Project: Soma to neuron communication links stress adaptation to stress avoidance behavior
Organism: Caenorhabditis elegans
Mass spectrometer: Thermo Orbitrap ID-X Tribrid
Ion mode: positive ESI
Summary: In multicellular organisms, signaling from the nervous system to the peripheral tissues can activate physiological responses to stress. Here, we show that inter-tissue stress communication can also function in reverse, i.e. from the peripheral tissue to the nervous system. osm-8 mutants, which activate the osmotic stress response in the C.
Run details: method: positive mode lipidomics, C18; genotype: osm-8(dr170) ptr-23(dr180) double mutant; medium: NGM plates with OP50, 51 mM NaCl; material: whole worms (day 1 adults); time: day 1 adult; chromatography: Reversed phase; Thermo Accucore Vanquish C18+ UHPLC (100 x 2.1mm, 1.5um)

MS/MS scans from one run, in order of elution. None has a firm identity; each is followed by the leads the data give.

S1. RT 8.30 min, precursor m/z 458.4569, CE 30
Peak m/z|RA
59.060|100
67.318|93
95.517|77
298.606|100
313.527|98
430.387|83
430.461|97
Ion formula probably C28H60NO3+. Much of the strong signal is not assigned to this ion. The spectrum may be mixed.

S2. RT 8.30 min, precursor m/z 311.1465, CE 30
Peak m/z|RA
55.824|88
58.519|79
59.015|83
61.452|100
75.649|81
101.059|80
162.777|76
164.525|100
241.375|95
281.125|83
Ion formula probably C14H24NaO6+. This ion alone may not settle the call. Much of the strong signal is not assigned to this ion. The spectrum may be mixed.

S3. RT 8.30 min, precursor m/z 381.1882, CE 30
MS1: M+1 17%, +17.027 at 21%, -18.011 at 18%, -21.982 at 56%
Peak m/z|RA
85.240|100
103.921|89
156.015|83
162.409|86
Ion formula probably C18H30NaO7+. This ion alone may not settle the call. Much of the strong signal is not assigned to this ion.

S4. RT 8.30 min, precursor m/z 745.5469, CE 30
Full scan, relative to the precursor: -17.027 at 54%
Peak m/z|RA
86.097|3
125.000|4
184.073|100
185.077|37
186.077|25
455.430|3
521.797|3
Ion formula probably C40H78N2O8P+. This ion alone may not settle the call. Confidence 0.73.
Annotated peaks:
- 184.073 C5H15NO4P+

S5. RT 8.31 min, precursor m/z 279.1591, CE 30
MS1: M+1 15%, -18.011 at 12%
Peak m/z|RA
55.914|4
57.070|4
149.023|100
Tentatively Dibutyl phthalate, CCCCOC(=O)c1ccccc1C(=O)OCCCC or a related isomer (C16H22O4, [M+H]+). Likely class: Benzene and substituted derivatives. Confidence 0.64.
Possible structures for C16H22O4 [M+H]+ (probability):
- Dibutyl phthalate, CCCCOC(=O)c1ccccc1C(=O)OCCCC (43%)
- Diisobutyl phthalate, CC(C)COC(=O)c1ccccc1C(=O)OCC(C)C (9%)
- Octyl hydrogen phthalate, CCCCCCCCOC(=O)c1ccccc1C(=O)O (7%)
- none of these (41%)
Annotated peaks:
- 149.023 C8H5O3+

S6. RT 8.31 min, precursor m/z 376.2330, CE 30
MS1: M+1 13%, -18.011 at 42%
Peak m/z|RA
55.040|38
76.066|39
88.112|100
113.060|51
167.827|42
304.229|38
Ion formula probably C18H34NO7+. This scan alone may not settle the call.

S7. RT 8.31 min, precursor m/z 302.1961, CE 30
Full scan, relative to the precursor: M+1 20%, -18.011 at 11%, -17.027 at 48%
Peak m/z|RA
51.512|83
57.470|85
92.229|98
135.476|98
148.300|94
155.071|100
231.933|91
Ion formula probably C15H28NO5+. This scan alone may not settle the call. Much of the strong signal is not assigned to this ion.

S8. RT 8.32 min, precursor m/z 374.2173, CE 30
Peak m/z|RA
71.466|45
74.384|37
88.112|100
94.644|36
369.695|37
Ion formula probably C18H32NO7+. This scan alone may not settle the call. Much of the strong signal is not assigned to this ion. The spectrum may be mixed.

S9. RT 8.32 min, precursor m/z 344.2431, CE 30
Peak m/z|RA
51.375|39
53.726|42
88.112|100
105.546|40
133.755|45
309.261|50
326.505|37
Ion formula probably C18H34NO5+. This scan alone may not settle the call. Much of the strong signal is not assigned to this ion. The spectrum may be mixed.

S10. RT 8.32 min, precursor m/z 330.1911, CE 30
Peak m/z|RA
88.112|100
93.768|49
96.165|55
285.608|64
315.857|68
Ion formula probably C16H28NO6+. This scan alone may not settle the call. Much of the strong signal is not assigned to this ion. The spectrum may be mixed.

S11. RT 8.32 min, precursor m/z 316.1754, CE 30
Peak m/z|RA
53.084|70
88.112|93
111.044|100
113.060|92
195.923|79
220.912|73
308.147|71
Ion formula probably C15H26NO6+. The spectrum may be mixed.

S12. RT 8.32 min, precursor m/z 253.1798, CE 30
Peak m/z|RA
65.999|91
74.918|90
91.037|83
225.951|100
Ion formula probably C15H25O3+. This scan alone may not settle the call. Much of the strong signal is not assigned to this ion. The spectrum may be mixed.

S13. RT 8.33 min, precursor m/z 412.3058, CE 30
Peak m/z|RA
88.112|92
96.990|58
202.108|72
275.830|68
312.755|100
Ion formula probably C23H42NO5+. Much of the strong signal is not assigned to this ion. The spectrum may be mixed.

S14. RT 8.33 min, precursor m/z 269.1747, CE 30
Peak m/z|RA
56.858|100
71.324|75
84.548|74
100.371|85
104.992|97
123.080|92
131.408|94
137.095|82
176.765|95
Ion formula probably C15H25O4+. Much of the strong signal is not assigned to this ion. The spectrum may be mixed.

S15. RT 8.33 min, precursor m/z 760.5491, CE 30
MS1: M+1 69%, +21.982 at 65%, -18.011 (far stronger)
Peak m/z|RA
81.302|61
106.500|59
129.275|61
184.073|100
Ion formula probably C41H79NO9P+. This scan alone may not settle the call. Much of the strong signal is not assigned to this ion.

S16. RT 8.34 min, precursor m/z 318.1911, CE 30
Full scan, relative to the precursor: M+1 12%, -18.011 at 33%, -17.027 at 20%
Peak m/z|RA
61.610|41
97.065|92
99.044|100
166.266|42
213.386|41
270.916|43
Composition C15H28NO6+; not identified further. Confidence 0.93.
Annotated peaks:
- 97.065 C6H9O+
- 99.044 C5H7O2+

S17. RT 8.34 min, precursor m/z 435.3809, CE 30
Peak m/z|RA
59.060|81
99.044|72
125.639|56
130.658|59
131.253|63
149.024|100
Ion formula probably C26H52NaO3+. This ion alone may not settle the call. Much of the strong signal is not assigned to this ion. The spectrum may be mixed.

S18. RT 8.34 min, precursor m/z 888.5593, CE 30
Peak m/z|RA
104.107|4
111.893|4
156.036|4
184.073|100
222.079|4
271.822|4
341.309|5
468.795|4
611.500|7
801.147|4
Ion formula probably C46H83NO13P+. This scan alone may not settle the call. Confidence 0.79. The spectrum may be mixed.
Annotated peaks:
- 184.073 C5H15NO4P+
- 611.500 C33H72O7P+

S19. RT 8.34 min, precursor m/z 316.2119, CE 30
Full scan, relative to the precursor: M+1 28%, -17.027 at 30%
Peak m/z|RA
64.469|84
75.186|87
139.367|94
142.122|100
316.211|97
Ion formula probably C16H30NO5+. This scan alone may not settle the call. Much of the strong signal is not assigned to this ion.

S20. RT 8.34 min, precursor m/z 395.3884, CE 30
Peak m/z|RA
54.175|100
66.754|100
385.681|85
Ion formula probably C26H51O2+. This scan alone may not settle the call. Much of the strong signal is not assigned to this ion. The spectrum may be mixed.

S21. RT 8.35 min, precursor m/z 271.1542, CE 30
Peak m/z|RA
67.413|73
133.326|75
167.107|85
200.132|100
Ion formula probably C14H23O5+. This ion alone may not settle the call. Much of the strong signal is not assigned to this ion. The spectrum may be mixed.

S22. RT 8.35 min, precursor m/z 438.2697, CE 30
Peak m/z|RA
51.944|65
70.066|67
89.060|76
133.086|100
Ion formula probably C20H40NO9+. Confidence 0.51. The spectrum may be mixed.
Possible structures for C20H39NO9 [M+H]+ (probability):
- CC(C)(C)OC(=O)CCOCCOCCOCCOCCONC(=O)OC(C)(C)C (15%)
- none of these (85%)
Annotated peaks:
- 89.060 C4H9O2+
- 133.086 C6H13O3+

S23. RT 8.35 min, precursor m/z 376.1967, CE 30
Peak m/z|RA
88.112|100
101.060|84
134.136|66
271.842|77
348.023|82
Ion formula probably C17H30NO8+. This scan alone may not settle the call. Much of the strong signal is not assigned to this ion. The spectrum may be mixed.

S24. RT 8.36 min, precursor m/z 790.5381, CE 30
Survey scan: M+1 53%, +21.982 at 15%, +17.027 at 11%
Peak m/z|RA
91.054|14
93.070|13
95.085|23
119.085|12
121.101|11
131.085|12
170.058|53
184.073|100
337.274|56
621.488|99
C45H77NO8P+; most likely C45H76NO8P as [M+H]+. No structure assigned. Likely class: Glycerophospholipids. Confidence 1.00.
Possible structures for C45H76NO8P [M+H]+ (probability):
- CCC=CCC=CCC=CCC=CCC=CCCCC(=O)OC(COC(=O)CCCCCCCC=CCC=CCCCCC)COP(=O)(O)OCCN(C)C (22%)
- CCC=CCC=CCC=CCC=CCC=CCCCC(=O)OCC(COP(=O)(O)OCCN(C)C)OC(=O)CCCCCCCC=CCC=CCCCCC (17%)
- none of these (61%)
Annotated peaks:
- 91.054 C7H7+
- 93.070 C7H9+
- 95.085 C7H11+
- 119.085 C9H11+
- 121.101 C9H13+
- 131.085 C10H11+
- 170.058 C4H13NO4P+
- 184.073 C5H15NO4P+
- 337.274 C21H37O3+
- 621.488 C41H65O4+

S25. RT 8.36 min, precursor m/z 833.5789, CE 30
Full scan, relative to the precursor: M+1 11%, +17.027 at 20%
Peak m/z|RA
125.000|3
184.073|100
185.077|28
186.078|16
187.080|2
Ion formula probably C47H82N2O8P+. This ion alone may not settle the call. Confidence 0.69.
Annotated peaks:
- 184.073 C5H15NO4P+

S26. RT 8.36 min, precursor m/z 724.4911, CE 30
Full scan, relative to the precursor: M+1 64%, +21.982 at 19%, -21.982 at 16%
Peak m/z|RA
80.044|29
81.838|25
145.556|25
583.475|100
Composition C40H71NO8P+; not identified further. This scan alone may not settle the call.

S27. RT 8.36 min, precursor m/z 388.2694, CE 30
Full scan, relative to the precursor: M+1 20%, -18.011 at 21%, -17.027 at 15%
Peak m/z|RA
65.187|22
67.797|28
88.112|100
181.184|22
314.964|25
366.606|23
Ion formula probably C20H38NO6+.

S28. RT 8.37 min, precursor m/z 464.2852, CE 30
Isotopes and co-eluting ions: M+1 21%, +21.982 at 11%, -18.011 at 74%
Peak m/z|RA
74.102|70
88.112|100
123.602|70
Ion formula probably C22H42NO9+. This ion alone may not settle the call. Much of the strong signal is not assigned to this ion.

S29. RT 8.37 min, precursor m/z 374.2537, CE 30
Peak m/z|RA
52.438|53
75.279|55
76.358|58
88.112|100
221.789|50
Ion formula probably C19H36NO6+. This scan alone may not settle the call. Much of the strong signal is not assigned to this ion. The spectrum may be mixed.

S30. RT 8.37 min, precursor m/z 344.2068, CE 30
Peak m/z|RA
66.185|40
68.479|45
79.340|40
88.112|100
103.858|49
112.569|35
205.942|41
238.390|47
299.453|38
Ion formula probably C17H30NO6+. This ion alone may not settle the call. Much of the strong signal is not assigned to this ion. The spectrum may be mixed.
